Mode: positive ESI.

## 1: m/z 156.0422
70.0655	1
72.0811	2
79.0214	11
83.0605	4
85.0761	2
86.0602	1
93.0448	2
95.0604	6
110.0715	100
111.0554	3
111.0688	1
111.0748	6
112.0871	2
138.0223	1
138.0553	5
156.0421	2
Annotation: Best ion formula, uncertain: C5H11KNO2+. This ion alone may not settle the call. Some main peaks are unassigned, so the spectrum may be mixed. Eluted at 0.3 min.

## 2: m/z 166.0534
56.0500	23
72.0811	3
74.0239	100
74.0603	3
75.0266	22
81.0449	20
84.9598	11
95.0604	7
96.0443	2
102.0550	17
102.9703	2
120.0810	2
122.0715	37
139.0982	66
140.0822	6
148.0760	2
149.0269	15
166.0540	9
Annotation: Tentatively Methionine sulfoxide, C[S+]([O-])CCC(N)C(=O)O (C5H11NO3S, [M+H]+). Eluted at 0.3 min.

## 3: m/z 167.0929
56.0500	14	C3H6N+
74.0239	58
75.0265	13
81.0449	22	C4H5N2+ (C3H6N2O lost)
84.9598	9
95.0604	52	C5H7N2+ (C2H4N2O lost)
96.0444	46	C5H6NO+ (C2H5N3 lost)
102.0550	10
107.0605	12	C6H7N2+ (CH4N2O lost)
112.0871	12	C5H10N3+ (C2HNO lost)
114.0664	14	C4H8N3O+ (C3H3N lost)
122.0602	14
122.0715	36	C6H8N3+ (CH3NO lost)
139.0982	67	C6H11N4+ (CO lost)
148.0759	12
150.0551	57
150.1028	9
167.0930	100	C7H11N4O+ precursor
Annotation: Ion C7H11N4O+, likely [M+H]+ of C7H10N4O; structure open. Estimated probability 0.82. Eluted at 0.3 min.
Ranked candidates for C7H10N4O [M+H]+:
- 4-amino-5-formamidomethyl-2-methylpyrimidine, Cc1ncc(CNC=O)c(N)n1 23%
- none of these 77%

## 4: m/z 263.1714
84.0445	20	C4H6NO+
84.0809	19	C5H10N+
95.0604	21	C5H7N2+
104.1071	29	C5H14NO+
114.0665	26	C4H8N3O+
118.0864	100	C5H12NO2+
122.0715	61	C6H8N3+
127.0869	70	C6H11N2O+
133.0323	20
146.0927	27	C5H12N3O2+
174.1029	89	C10H12N3+ (H11NO4 lost)
200.0561	20
200.0825	28
202.0980	34
204.0869	36
216.9926	26
219.0767	20
246.0877	94
Annotation: Best ion formula, uncertain: C10H23N4O4+. This ion alone may not settle the call. Estimated probability 0.80. Eluted at 0.3 min.

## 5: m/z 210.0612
70.0654	3
111.0078	6	C5H3O3+ (CH9NO4 lost)
114.0664	6
125.0712	14
129.0184	100	C5H5O4+ (CH7NO3 lost)
130.0219	6
136.0760	6
139.0029	23
147.0290	42	C5H7O5+ (CH5NO2 lost)
150.0552	4
153.0658	5
157.0132	41	C6H5O5+ (2 H2O + NH3 lost)
158.0165	3
166.0979	3
175.0239	10	C6H7O6+ (H2O + NH3 lost)
192.0657	4
194.0818	4
195.0769	39
Annotation: Likely Citric acid, O=C(O)CC(O)(CC(=O)O)C(=O)O (C6H8O7, [M+NH4]+). Likely class: Carboxylic acids and derivatives. Estimated probability 0.88. Eluted at 0.3 min.
Ranked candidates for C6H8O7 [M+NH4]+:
- Citric acid, O=C(O)CC(O)(CC(=O)O)C(=O)O 88%
- none of these 12%

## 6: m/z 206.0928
68.0498	12	C4H6N+ (piece *n1cccc1)
80.0496	10	C5H6N+
83.0605	9	C4H7N2+ (piece *Cc1cnc[nH]1)
90.0549	7	C3H8NO2+
95.0604	100	C5H7N2+
111.0442	18	C6H7O2+ (C4H5N3 lost)
112.0505	6
112.0758	9	C6H10NO+ (C4H2N2O lost)
118.0653	10	C8H8N+ (C2H4N2O2 lost)
128.0708	7	C6H10NO2+ (C4H2N2 lost)
135.0921	11	C8H11N2+ (C2HNO2 lost)
145.0762	6	C9H9N2+ (CH3NO2 lost)
162.1026	95	C9H12N3+ (CO2 lost)
163.0424	8
163.1059	10
170.0813	8
188.0921	11
206.0927	17	C10H12N3O2+ precursor
Annotation: Likely 3-(1H-imidazol-5-yl)-2-pyrrol-1-ylpropanoic acid, O=C(O)C(Cc1cnc[nH]1)n1cccc1 (C10H11N3O2, [M+H]+). Estimated probability 0.74. Eluted at 0.4 min.
Ranked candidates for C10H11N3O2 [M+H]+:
- 3-(1H-imidazol-5-yl)-2-pyrrol-1-ylpropanoic acid, O=C(O)C(Cc1cnc[nH]1)n1cccc1 74%
- none of these 26%

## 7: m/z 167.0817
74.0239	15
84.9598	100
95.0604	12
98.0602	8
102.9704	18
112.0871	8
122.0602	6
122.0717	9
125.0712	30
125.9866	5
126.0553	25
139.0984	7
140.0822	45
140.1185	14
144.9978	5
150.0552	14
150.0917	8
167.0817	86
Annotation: Ion C8H11N2O2+, likely [M+H]+ of C8H10N2O2; structure open. Eluted at 0.4 min.

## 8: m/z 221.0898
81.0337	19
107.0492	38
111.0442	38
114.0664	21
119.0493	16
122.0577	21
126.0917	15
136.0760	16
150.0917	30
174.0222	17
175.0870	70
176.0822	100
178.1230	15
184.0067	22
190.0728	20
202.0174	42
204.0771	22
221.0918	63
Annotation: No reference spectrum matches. No formula scored well. By mass alone: 150.0917 C9H12NO+, 136.0760 C8H10NO+, 126.0917 C7H12NO+, 114.0664 C4H8N3O+, 111.0442 C6H7O2+, 107.0492 C7H7O+, 81.0337 C5H5O+. Commonly read as 136.0760 (tyrosine immonium), though other structures fit. Eluted at 0.5 min.

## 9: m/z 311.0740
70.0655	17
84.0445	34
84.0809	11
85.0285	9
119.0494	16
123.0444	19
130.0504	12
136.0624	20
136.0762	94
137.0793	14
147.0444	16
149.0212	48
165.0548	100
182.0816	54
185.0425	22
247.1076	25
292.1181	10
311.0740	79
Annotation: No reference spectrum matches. No formula scored well. Losses from the precursor: C6H10O5 to 149.0212. By mass alone: 136.0762 C8H10NO+, 130.0504 C5H8NO3+, 123.0444 C7H7O2+, 85.0285 C4H5O2+, 84.0809 C5H10N+, 84.0445 C4H6NO+, 70.0655 C4H8N+. Commonly read as 136.0762 (tyrosine immonium), 84.0445 (glutamate or glutamine fragment), 70.0655 (proline immonium), though other structures fit. Eluted at 0.5 min.

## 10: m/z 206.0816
76.0761	5
81.0337	26	C5H5O+
84.9599	3
100.0761	4
116.0534	6
117.0008	5
122.0239	30	C6H4NO2+ (C5H8O lost)
135.0924	4
136.0625	7
136.0763	4
160.0757	11	C10H10NO+ (CH2O2 lost)
178.0979	16
184.9700	14
188.0711	100	C11H10NO2+ (H2O lost)
189.0741	15
190.1234	5
201.9337	4
206.0819	85	C11H12NO3+ precursor
Annotation: Ion C11H12NO3+, likely [M+H]+ of C11H11NO3; structure open. Estimated probability 0.90. Eluted at 0.6 min.

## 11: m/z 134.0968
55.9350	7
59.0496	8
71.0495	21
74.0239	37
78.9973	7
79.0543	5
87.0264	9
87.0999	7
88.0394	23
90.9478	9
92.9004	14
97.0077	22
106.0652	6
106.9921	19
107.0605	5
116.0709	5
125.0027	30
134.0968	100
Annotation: Best ion formula, uncertain: C9H12N+. May be an in-source fragment. Some main peaks are unassigned, so the spectrum may be mixed. Eluted at 0.6 min.

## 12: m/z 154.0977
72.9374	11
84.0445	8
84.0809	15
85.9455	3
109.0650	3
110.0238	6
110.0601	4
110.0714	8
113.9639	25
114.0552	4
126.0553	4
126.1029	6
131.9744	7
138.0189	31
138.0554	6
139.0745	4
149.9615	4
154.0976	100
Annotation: Best ion formula, uncertain: C7H12N3O+. Eluted at 0.6 min.

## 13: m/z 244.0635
61.0111	16	C2H5S+
106.0653	91	C7H8N+
107.0686	8
108.0808	7	C7H10N+
121.0650	14	C8H9O+
124.0396	10	C6H6NO2+
126.0553	6	C6H8NO2+
134.0603	20	C8H8NO+
149.0270	14	C5H9O3S+ (C5H5NO lost)
150.0551	16	C8H8NO2+ (C2H6O2S lost)
152.0707	100	C8H10NO2+ (C2H4O2S lost)
153.0743	9
162.0550	32	C9H8NO2+ (CH6O2S lost)
180.0663	8	C9H10NO3+ (CH4OS lost)
197.0925	8
208.0615	8	C10H10NO4+ (H4S lost)
216.0690	11	C9H14NO3S+ (CO lost)
223.9315	5
Annotation: Best ion formula, uncertain: C10H14NO4S+. Estimated probability 0.62. Eluted at 0.9 min.

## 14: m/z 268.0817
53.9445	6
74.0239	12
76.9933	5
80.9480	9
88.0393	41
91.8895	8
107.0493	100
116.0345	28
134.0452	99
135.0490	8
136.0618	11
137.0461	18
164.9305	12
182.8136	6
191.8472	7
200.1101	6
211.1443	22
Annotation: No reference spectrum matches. Ranked ion formulas (unconfirmed): C12H14NO6+ 0.87. If C12H14NO6+: fragments: 134.0452 C4H8NO4+, 116.0345 C4H6NO3+, 107.0493 C7H7O+, 88.0393 C3H6NO2+, 74.0239 C2H4NO2+. Eluted at 0.9 min.

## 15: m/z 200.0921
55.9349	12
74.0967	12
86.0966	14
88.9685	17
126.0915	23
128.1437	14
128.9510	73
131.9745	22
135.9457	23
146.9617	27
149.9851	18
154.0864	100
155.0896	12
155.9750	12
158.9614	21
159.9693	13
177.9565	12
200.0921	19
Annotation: Ion formula C9H14NO4+; adduct and structure open. This ion alone may not settle the call. Some main peaks are unassigned, so the spectrum may be mixed. Eluted at 1.0 min.

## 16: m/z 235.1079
60.0450	18	C2H6NO+
87.0555	8	C3H7N2O+
90.9767	15
113.9640	21
120.0811	100	C8H10N+
121.0844	14
132.9876	7
144.0814	7	C10H10N+ (C2H5NO3 lost)
160.0762	7	C10H10NO+ (C2H5NO2 lost)
162.0916	16	C10H12NO+ (C2H3NO2 lost)
170.9143	9
189.1028	11	C11H13N2O+ (CH2O2 lost)
193.9306	43
207.1130	43	C11H15N2O2+ (CO lost)
208.1162	12
211.9411	24
213.9229	19
235.1077	39	C12H15N2O3+ precursor
Annotation: Ion C12H15N2O3+, likely [M+H]+ of C12H14N2O3; structure open. Likely class: Carboxylic acids and derivatives. Estimated probability 0.76. Eluted at 1.1 min.
Ranked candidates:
- CYCLO(-PHE-SER), O=C1NC(Cc2ccccc2)C(=O)NC1CO as [M+H]+ 22%
- Ser-phe, NC(CO)C(=O)NC(Cc1ccccc1)C(=O)O as [M+H-H2O]+ 4%
- none of these 74%

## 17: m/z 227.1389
64.0737	5
80.9481	9
86.0603	11	C4H8NO+
86.0965	75	C5H12N+
90.9766	58
100.1122	61	C6H14N+
109.0648	6	C7H9O+
114.0553	18	C5H8NO2+
114.0917	7	C6H12NO+
140.0347	19	C6H6NO3+ (C5H13N lost)
152.0709	7	C8H10NO2+ (C3H9NO lost)
163.9401	13
164.0706	100	C9H10NO2+ (C2H9NO lost)
181.0979	28	C9H13N2O2+ (C2H6O lost)
181.9515	7
185.1292	6	C9H17N2O2+ (C2H2O lost)
209.1655	13
227.1390	95	C11H19N2O3+ precursor
Annotation: Best ion formula, uncertain: C11H19N2O3+. The call may need more than this one scan. Estimated probability 0.79. Eluted at 2.0 min.

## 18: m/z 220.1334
90.9767	40
97.0228	7
108.0450	6	C6H6NO+
111.0443	9	C6H7O2+
121.0652	11	C8H9O+ (C5H9NO lost)
130.0656	18	C9H8N+ (C4H10O2 lost)
138.0641	8
148.0513	10	C9H8O2+•
148.0762	9	C9H10NO+ (C4H8O lost)
158.0601	8	C10H8NO+ (C3H10O lost)
174.1031	7
175.1122	6	C12H15O+ (CH3NO lost)
176.0709	37	C10H10NO2+ (C3H8 lost)
197.2173	6
202.1230	46	C13H16NO+ (H2O lost)
203.1078	8	C13H15O2+ (NH3 lost)
203.1267	7
220.1331	100	C13H18NO2+ precursor
Annotation: Best ion formula, uncertain: C13H18NO2+. Estimated probability 0.90. Eluted at 2.2 min.

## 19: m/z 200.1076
55.9349	4
72.0811	5
74.0967	4
86.0966	3
88.9685	3
105.0700	100	C8H9+ (C5H5NO lost)
106.0733	8
107.9504	2
108.0808	3
128.1437	3
128.9509	22
131.9745	8
135.9456	5
146.9617	8
158.9617	7
159.9692	3
176.9720	3
200.1074	45	C13H14NO+ precursor
Annotation: Best ion formula, uncertain: C13H14NO+. Estimated probability 0.73. Eluted at 2.3 min.

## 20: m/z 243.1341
84.0445	66	C4H6NO+
86.0965	100	C5H12N+
87.0998	6
89.0420	30
90.0453	8
91.0378	4
97.0398	4
121.0650	3
129.0660	8	C5H9N2O2+
132.1022	65	C6H14NO2+
141.0663	7	C6H9N2O2+
161.0963	4
165.0913	3
166.0686	3
197.1288	53	C10H17N2O2+ (CH2O2 lost)
198.1322	6
227.0849	91
243.1338	12	C11H19N2O4+ precursor
Annotation: Best ion formula, uncertain: C11H19N2O4+. Estimated probability 0.83. Eluted at 2.4 min.
Ranked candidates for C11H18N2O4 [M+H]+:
- CC(C)CC1NC(=O)C(CCC(=O)O)NC1=O 6%
- Pyroglutamylleucine, CC(C)CC(NC(=O)C1CCC(=O)N1)C(=O)O 4%
- none of these 90%

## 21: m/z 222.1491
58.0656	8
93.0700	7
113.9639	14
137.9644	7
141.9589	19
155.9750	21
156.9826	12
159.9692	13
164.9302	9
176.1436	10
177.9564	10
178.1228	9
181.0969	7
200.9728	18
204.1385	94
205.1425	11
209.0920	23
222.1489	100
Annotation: Ion formula C13H20NO2+; adduct and structure open. Eluted at 2.4 min.

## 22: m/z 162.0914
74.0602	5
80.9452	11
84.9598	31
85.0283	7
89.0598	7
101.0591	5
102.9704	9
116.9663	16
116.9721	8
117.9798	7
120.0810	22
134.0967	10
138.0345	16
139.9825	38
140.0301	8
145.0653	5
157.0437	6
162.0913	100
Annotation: Best ion formula, uncertain: C10H12NO+. Eluted at 2.5 min.

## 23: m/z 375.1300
57.0340	11	C3H5O+
69.0338	7	C4H5O+
73.0287	21	C3H5O2+
85.0285	14	C4H5O2+
86.0964	6	C5H12N+
91.8890	9
97.0285	39	C5H5O2+
115.0391	17	C5H7O3+
172.0866	7	C10H10N3+
190.0330	5
239.0766	5
243.0876	100	C12H11N4O2+
244.0915	9
250.2864	5
285.0976	28	C14H13N4O3+ (C3H6O3 lost)
339.1086	7	C17H15N4O4+ (2 H2O lost)
357.1190	23	C17H17N4O5+ (H2O lost)
375.1300	54	C17H19N4O6+ precursor
Annotation: Ion C17H19N4O6+, likely [M+H]+ of C17H18N4O6; structure open. Likely class: Pteridines and derivatives. Estimated probability 0.97. Eluted at 2.5 min.
Ranked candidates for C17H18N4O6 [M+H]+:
- Vitamin B2 aldehyde, Cc1cc2nc3c(=O)[nH]c(=O)nc-3n(CC(O)C(O)C(O)C=O)c2cc1C 30%
- Cc1cc2nc3c(=O)[nH]c(=O)nc-3n(CC3OC(O)C(O)C3O)c2cc1C 14%
- none of these 56%

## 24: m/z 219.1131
67.0224	1
82.9451	3
84.0473	1
85.0210	1
90.9766	10
111.0442	1
123.0921	1
152.0784	1
159.0919	3
160.0758	2
170.1950	1
172.9525	2
173.1075	11	C11H13N2+ (CH2O2 lost)
189.1027	1
201.1027	100	C12H13N2O+ (H2O lost)
202.0865	6	C12H12NO2+ (NH3 lost)
202.1061	14
219.1126	12	C12H15N2O2+ precursor
Annotation: Ion C12H15N2O2+, likely [M+H]+ of C12H14N2O2; structure open. Estimated probability 0.87. Eluted at 2.7 min.

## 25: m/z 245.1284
70.0654	25	C4H8N+
86.0966	14	C5H12N+
98.0602	7	C5H8NO+
120.0810	26	C8H10N+
124.0872	9
125.0963	6	C8H13O+
130.0654	30	C9H8N+
132.0814	12	C9H10N+
146.0605	18	C9H8NO+ (C5H9NO lost)
159.0917	85	C10H11N2+ (C4H6O2 lost)
169.0864	12
170.0601	11	C11H8NO+ (C3H9NO lost)
187.0870	10	C11H11N2O+ (C3H6O lost)
188.0709	100	C11H10NO2+ (C3H7N lost)
201.1026	75	C12H13N2O+ (C2H4O lost)
205.0980	17	C11H13N2O2+ (C3H4 lost)
229.0976	10	C13H13N2O2+ (CH4 lost)
245.1288	27	C14H17N2O2+ precursor
Annotation: Ion C14H17N2O2+, likely [M+H]+ of C14H16N2O2; structure open. Estimated probability 0.74. Eluted at 2.8 min.
Ranked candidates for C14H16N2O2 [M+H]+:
- 3-(1H-indol-3-yl)-2-(prop-1-en-2-ylamino)propanoic acid, C=C(C)NC(Cc1c[nH]c2ccccc12)C(=O)O 35%
- none of these 65%

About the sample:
Organism or sample type: Mus musculus
Acquired on: Q Exactive
Sample: a blank or control run
Study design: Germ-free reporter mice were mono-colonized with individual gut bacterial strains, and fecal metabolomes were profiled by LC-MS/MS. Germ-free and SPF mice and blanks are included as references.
Run details: material: feces
Dataset: Mono-Colonized GF Reporter Mice
Tags: Germ-free, Mouse
